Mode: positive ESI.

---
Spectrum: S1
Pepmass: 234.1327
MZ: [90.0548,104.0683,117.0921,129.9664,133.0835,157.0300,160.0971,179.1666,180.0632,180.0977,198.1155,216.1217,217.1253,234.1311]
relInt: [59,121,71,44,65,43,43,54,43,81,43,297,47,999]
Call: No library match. No confident formula. Losses from the precursor: H2O to 216.1217. Fragments with one fitting formula: 160.0971 C7H14NO3+, 90.0548 C3H8NO2+. Retention time: 1.8 min.

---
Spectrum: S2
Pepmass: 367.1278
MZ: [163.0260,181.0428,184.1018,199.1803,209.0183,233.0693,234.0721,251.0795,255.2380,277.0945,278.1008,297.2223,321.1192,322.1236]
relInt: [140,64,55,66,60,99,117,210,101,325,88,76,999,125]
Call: Best ion formula, uncertain: C20H19N2O5+. A better scan would help confirm this. Retention time: 2.1 min.

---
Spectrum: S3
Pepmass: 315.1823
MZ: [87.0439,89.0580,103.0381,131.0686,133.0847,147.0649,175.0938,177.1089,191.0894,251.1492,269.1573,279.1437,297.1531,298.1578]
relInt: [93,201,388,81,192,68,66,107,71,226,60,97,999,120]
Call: Likely magnesium adduct ion: MgC15H31O3S+. Retention time: 2.1 min.

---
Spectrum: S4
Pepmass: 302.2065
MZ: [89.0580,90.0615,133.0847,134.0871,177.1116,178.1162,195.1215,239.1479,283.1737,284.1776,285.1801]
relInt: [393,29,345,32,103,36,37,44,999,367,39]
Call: Likely magnesium adduct ion: MgC16H31O2Na+. Retention time: 2.1 min.

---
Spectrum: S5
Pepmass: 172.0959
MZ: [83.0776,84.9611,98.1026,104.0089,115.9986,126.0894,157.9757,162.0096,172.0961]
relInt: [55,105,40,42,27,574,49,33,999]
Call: Ion formula C8H14NO3+; adduct and structure open. A better scan would help confirm this. Retention time: 2.2 min.

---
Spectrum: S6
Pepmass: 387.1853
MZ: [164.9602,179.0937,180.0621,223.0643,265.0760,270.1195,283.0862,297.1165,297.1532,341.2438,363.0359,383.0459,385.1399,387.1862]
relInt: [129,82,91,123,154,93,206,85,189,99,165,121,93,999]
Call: Best ion formula, uncertain: C16H27N4O7+. A better scan would help confirm this. Retention time: 2.2 min.

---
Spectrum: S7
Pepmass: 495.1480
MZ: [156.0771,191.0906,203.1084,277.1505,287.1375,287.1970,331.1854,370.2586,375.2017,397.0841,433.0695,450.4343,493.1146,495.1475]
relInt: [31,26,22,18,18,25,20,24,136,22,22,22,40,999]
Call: Best ion formula, uncertain: C19H28KN4O9+. Another ion of the same compound would help confirm this. Retention time: 2.3 min.

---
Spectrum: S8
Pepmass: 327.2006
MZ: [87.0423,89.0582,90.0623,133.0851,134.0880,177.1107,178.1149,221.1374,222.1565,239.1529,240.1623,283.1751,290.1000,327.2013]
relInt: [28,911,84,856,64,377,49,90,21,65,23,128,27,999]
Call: Ion formula C14H31O8+; adduct and structure open. Likely class: Organooxygen compounds. A better scan would help confirm this. Retention time: 2.3 min.
Peaks: 133.0851 C6H13O3+; 221.1374 C10H21O5+; 283.1751 C12H27O7+; 327.2013 precursor

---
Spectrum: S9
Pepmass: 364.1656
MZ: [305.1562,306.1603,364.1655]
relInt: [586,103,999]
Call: Ion formula C21H22N3O3+; adduct and structure open. A better scan would help confirm this. Retention time: 2.4 min.

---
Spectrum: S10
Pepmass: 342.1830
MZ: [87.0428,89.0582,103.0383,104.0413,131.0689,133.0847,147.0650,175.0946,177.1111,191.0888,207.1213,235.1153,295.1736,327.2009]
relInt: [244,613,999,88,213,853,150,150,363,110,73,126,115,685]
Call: Likely magnesium adduct ion: MgC18H28N3S+. Retention time: 2.4 min.

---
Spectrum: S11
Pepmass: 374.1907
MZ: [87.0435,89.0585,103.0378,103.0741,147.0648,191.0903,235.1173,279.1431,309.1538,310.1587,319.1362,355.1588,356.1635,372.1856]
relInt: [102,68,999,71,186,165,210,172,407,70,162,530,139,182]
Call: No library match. No confident formula. Fragments with one fitting formula: 103.0378 C4H7O3+, 89.0585 C4H9O2+, 87.0435 C4H7O2+. Retention time: 2.4 min.

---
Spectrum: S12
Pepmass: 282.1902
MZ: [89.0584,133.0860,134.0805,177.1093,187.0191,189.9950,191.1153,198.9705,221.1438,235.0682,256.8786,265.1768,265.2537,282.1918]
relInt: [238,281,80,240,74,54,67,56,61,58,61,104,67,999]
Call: Ion formula C12H28NO6+; adduct and structure open. A better scan would help confirm this. Retention time: 2.4 min.

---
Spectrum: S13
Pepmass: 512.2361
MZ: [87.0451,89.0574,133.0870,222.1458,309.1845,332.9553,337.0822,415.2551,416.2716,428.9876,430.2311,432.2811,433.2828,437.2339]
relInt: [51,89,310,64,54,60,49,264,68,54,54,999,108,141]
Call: Best ion formula, uncertain: C18H42NO13S+. A better scan would help confirm this. Retention time: 2.4 min.

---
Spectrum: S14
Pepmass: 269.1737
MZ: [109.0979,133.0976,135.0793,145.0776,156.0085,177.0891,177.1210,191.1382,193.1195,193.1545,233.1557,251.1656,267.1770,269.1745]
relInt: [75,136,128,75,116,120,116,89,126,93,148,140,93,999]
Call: Best ion formula, uncertain: C15H25O4+. A better scan would help confirm this. Retention time: 2.4 min.

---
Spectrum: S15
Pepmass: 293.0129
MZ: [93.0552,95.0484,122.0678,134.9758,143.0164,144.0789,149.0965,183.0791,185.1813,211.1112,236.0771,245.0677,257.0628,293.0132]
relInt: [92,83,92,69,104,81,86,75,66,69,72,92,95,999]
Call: Ion formula C9H10N4NaO2S2+; adduct and structure open. Another ion of the same compound would help confirm this. Retention time: 2.5 min.

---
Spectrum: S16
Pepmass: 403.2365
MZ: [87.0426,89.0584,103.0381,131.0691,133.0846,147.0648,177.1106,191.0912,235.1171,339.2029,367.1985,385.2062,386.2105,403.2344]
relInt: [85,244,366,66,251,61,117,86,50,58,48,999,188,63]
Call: Likely magnesium adduct ion: MgC14H36N4O6Na+. Retention time: 2.5 min.

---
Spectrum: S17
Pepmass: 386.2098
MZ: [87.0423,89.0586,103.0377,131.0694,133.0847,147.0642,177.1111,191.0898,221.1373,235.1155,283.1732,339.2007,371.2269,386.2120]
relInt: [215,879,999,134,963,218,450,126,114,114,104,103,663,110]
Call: Likely magnesium adduct ion: MgC13H34N2O9+. Retention time: 2.5 min.

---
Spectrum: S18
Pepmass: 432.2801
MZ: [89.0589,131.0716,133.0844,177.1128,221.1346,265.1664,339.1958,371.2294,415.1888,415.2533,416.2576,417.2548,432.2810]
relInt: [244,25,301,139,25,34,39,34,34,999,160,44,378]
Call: [M+NH4]+ of C18H38O10; best candidate, uncertain: Nonaethylene glycol, OCCOCCOCCOCCOCCOCCOCCOCCOCCO. Another ion of the same compound would help confirm this. Retention time: 2.6 min.
Peaks: 89.0589 C4H9O2+; 415.2533 C18H39O10+; 432.2810 precursor

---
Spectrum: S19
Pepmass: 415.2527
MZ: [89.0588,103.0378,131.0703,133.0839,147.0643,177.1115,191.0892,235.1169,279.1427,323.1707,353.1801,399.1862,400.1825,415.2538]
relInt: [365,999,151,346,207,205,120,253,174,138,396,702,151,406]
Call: Likely Nonaethylene glycol, OCCOCCOCCOCCOCCOCCOCCOCCOCCO (C18H38O10, [M+H]+). Likely class: Organooxygen compounds. A better scan would help confirm this. Retention time: 2.6 min.
Ranked candidates for C18H38O10 [M+H]+: Nonaethylene glycol, OCCOCCOCCOCCOCCOCCOCCOCCOCCO: 90%; not listed: 10%
Peaks: 89.0588 C4H9O2+ (*CCOCCO); 103.0378 C4H7O3+; 131.0703 C6H11O3+; 147.0643 C6H11O4+; 353.1801 C15H29O9+; 415.2538 precursor

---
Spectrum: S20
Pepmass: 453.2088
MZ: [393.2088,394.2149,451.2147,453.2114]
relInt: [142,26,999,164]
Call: Ion formula C18H38KO10+; adduct and structure open. Another ion of the same compound would help confirm this. Some main peaks are unassigned, so the spectrum may be mixed. Retention time: 2.6 min.

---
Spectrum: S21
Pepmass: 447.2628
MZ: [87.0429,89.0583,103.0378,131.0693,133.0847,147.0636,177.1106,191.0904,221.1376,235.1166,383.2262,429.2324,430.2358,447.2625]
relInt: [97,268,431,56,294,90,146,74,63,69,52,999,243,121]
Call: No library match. No confident formula. Fragments with one fitting formula: 103.0378 C4H7O3+, 87.0429 C4H7O2+. Retention time: 2.6 min.

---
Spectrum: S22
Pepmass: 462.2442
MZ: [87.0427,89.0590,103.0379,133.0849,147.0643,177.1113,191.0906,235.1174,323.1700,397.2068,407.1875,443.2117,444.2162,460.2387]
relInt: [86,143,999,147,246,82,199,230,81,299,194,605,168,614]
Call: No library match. No confident formula. Fragments with one fitting formula: 103.0379 C4H7O3+, 89.0590 C4H9O2+. Retention time: 2.7 min.

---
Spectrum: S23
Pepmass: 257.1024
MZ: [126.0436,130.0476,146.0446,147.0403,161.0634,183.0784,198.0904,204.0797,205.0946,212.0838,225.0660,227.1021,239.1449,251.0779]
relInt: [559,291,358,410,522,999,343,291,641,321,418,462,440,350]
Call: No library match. No confident formula. Retention time: 2.7 min.

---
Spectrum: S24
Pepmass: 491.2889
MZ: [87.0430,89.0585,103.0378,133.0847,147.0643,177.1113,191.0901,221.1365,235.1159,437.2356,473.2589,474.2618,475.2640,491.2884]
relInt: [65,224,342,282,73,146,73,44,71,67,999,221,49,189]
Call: Best ion formula, uncertain: C28H44O5P+. The call may need more than this one scan. Retention time: 2.7 min.

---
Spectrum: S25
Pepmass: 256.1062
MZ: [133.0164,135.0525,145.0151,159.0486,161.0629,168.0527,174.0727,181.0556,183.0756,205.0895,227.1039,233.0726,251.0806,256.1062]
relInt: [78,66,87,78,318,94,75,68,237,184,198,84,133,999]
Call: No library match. No confident formula. Retention time: 2.7 min.

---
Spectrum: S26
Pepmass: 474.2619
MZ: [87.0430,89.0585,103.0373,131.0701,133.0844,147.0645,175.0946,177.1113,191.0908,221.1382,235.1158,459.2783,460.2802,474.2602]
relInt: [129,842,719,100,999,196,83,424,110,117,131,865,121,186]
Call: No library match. No confident formula. Fragments with one fitting formula: 89.0585 C4H9O2+, 87.0430 C4H7O2+. Possible markers: 89.0585 (polyethylene glycol unit). Retention time: 2.7 min.

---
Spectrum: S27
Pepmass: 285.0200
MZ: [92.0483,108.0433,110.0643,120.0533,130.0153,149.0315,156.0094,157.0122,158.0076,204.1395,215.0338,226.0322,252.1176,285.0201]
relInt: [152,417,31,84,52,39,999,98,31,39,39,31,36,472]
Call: [M+H]+ of C10H9ClN4O2S; probably Sulfachloropyridazine, Nc1ccc(S(=O)(=O)Nc2ccc(Cl)nn2)cc1 or a near isomer. Likely class: Benzene and substituted derivatives. A better scan would help confirm this. Retention time: 2.8 min.
Ranked candidates for C10H9ClN4O2S [M+H]+: Sulfaclozine, Nc1ccc(S(=O)(=O)Nc2cncc(Cl)n2)cc1: 30%; Sulfachloropyridazine, Nc1ccc(S(=O)(=O)Nc2ccc(Cl)nn2)cc1: 23%; sulfachlorpyrazine, Nc1ccc(S(=O)(=O)Nc2cnc(Cl)cn2)cc1: 3%; not listed: 44%
Peaks: 92.0483 C6H6N+; 108.0433 C6H6NO+; 156.0094 C4H4N4OS+•; 285.0201 precursor

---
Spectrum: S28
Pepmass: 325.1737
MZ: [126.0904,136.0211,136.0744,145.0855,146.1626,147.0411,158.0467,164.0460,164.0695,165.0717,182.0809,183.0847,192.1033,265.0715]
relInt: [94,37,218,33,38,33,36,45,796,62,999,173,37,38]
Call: Best ion formula, uncertain: C16H25N2O5+. A better scan would help confirm this. Retention time: 2.8 min.
Peaks: 126.0904 C7H12NO+; 136.0744 C8H10NO+; 164.0695 C9H10NO2+; 182.0809 C9H12NO3+

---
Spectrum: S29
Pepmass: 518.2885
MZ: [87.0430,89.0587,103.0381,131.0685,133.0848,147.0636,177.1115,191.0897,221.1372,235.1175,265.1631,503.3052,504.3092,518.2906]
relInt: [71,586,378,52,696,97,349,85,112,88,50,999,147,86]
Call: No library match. No confident formula. Fragments with one fitting formula: 103.0381 C4H7O3+, 89.0587 C4H9O2+, 87.0430 C4H7O2+. Possible markers: 89.0587 (polyethylene glycol unit). Retention time: 2.8 min.

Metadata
Organism: Homo sapiens
Mass spectrometer: maXis
Study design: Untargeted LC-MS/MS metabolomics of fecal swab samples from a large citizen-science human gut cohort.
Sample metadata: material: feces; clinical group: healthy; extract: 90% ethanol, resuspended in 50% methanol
Data set: AmericanGut3K dataset
MassIVE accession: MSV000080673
